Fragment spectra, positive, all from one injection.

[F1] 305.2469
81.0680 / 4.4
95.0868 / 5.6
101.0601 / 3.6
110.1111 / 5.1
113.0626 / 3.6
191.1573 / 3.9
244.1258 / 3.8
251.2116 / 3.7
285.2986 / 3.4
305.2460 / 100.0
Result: Tentative composition C20H33O2+. This scan alone may not settle the call. Elutes at 634 s.

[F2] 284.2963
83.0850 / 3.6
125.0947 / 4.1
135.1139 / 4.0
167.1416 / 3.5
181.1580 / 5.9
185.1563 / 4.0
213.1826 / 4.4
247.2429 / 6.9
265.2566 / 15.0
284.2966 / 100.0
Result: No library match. No formula scored well. Fragments with one fitting formula: 83.0850 C6H11+. Elutes at 634 s.

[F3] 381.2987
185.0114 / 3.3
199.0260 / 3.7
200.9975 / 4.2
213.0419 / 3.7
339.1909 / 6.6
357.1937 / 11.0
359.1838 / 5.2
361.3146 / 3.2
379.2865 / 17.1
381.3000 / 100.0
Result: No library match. No formula scored well. Elutes at 634 s.

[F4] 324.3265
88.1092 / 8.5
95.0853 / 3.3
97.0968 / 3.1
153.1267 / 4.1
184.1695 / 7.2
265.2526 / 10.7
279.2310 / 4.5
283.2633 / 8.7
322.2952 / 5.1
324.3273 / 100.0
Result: Tentative composition C21H42NO+. This scan alone may not settle the call. Elutes at 636 s.

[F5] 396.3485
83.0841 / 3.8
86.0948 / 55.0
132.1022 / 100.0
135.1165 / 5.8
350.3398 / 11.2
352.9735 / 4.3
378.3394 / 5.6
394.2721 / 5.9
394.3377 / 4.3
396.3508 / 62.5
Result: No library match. No formula scored well. Fragments with one fitting formula: 135.1165 C10H15+, 132.1022 C6H14NO2+. Elutes at 637 s.

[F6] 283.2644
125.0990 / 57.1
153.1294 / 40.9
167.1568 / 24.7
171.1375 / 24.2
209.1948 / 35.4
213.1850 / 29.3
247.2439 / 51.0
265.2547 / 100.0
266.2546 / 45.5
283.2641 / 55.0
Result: Ion formula C18H35O2+; adduct and structure open. Some main peaks are unassigned, so the spectrum may be mixed. Elutes at 637 s.

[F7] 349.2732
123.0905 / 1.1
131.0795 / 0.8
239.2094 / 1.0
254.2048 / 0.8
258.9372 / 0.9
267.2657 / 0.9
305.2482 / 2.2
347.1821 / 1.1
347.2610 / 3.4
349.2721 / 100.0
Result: Tentative composition C22H37O3+. This scan alone may not settle the call. Elutes at 638 s.

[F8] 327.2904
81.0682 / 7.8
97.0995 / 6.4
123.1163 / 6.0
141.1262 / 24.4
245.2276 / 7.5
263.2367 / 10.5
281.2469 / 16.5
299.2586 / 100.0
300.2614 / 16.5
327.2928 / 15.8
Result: Likely formula C20H38O3 ([M+H]+, ion C20H39O3+). This scan alone may not settle the call. (p = 0.78). Elutes at 640 s.
Annotated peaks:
  123.1163 = C9H15+
  141.1262 = C9H17O+
  263.2367 = C18H31O+
  281.2469 = C18H33O2+
  299.2586 = C18H35O3+
  327.2928 = precursor

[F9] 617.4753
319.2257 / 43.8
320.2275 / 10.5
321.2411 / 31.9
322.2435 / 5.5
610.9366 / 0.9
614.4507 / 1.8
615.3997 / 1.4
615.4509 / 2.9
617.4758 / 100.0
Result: Likely formula C36H66O6 ([M+Na]+, ion C36H66NaO6+). (p = 0.76). Elutes at 642 s.
Annotated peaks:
  319.2257 = C20H31O3+
  321.2411 = C20H33O3+
  617.4758 = precursor

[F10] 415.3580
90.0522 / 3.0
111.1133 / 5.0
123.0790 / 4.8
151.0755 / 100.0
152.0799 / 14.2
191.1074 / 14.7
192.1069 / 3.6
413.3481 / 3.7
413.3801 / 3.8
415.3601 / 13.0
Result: Tentative composition C28H47O2+. This scan alone may not settle the call. (p = 0.90). Elutes at 644 s.
Annotated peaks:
  151.0755 = C9H11O2+
  415.3601 = precursor
Chance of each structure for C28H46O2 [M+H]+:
  CC(=CCCC1(C)CCc2cc(O)c(C)c(C)c2O1)CCCC(C)CCCC(C)C, p=0.11
  CC(=CCCC(C)CCCC1(C)CCc2cc(O)c(C)c(C)c2O1)CCCC(C)C, p=0.10
  CC(C)=CCCC(C)CCCC(C)CCCC1(C)CCc2cc(O)c(C)c(C)c2O1, p=0.09
  CC(C)=CCCC(C)CCCC(C)CCCC1(C)CCc2c(C)c(O)cc(C)c2O1, p=0.04
  CC(=CCCC(C)CCCC1(C)CCc2c(C)c(O)cc(C)c2O1)CCCC(C)C, p=0.03
  not listed, p=0.63

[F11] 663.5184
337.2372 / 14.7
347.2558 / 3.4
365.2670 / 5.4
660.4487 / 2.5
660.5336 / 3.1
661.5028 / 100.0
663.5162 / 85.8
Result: Tentative composition C36H73NO7P+. What was isolated is the M+1 isotope of that ion. Elutes at 644 s.

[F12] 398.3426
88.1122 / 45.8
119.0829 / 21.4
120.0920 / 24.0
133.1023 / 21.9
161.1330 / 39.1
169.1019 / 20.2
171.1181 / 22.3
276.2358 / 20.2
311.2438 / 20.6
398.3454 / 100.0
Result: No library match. No formula scored well. Fragments with one fitting formula: 88.1122 C5H14N+. Elutes at 644 s.

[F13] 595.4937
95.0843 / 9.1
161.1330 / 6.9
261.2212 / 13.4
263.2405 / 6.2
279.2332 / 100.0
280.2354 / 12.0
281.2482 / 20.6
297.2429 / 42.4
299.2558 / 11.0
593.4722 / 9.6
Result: Tentative composition C36H67O6+. This scan alone may not settle the call. Elutes at 646 s.

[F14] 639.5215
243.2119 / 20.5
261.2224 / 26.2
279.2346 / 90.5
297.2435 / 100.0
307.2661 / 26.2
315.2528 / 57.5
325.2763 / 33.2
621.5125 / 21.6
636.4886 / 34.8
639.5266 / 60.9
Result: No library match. No formula scored well. Elutes at 651 s.

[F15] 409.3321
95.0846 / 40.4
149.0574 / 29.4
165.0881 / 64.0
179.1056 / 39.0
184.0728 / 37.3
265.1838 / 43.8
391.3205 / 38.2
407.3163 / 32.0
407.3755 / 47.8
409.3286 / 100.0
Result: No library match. No formula scored well. Losses from the precursor: H2O to 391.3205. Elutes at 652 s.

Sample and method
Sample origin: Mus musculus
MS platform: maXis
Run details: antibiotics: none; extract: ethanol-water (9:1); time: 6 months; health: no IgA; genotype: Iga knockout; strain: C57Bl/6; treatment: normal chow diet; method: reverse phase C18, ESI positive, maXis Impact HD; material: feces
Title: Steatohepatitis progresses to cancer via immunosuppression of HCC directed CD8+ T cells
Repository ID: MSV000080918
